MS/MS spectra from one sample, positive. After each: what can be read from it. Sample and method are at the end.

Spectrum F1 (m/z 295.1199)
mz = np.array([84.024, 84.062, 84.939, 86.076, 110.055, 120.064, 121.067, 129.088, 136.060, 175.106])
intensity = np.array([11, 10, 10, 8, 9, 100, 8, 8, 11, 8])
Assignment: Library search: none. Tentative formulas, best first: C16H15N4O2+ 0.20. It comes off at 72 s.

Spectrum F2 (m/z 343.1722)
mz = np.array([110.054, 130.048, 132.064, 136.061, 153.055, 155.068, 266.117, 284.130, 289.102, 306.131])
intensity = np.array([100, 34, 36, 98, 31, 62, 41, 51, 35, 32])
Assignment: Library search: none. No confident formula. It comes off at 131 s.

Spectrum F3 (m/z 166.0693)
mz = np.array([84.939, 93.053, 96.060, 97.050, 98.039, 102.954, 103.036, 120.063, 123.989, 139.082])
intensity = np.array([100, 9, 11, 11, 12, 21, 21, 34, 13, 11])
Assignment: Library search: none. No confident formula. Mass differences fit CH2O2 to 120.063. By mass alone: 97.050 C3H5N4+. It comes off at 273 s.

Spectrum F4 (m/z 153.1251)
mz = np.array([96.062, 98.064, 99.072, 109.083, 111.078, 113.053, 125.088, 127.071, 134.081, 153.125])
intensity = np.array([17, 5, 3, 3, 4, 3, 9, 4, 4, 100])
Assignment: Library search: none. No confident formula. Mass differences fit C3H6 to 111.078. It comes off at 407 s.

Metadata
MS platform: maXis
Study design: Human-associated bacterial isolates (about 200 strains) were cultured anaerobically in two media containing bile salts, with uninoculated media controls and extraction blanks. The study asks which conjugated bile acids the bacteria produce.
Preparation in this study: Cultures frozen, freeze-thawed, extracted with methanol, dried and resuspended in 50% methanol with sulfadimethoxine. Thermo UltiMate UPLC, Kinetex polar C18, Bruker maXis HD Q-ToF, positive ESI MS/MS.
Extract: methanol
Time: 72 h anaerobic incubation
Method: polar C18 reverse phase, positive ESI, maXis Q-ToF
Strain: Olsenella sp. F0356
Run type: medium control
Medium: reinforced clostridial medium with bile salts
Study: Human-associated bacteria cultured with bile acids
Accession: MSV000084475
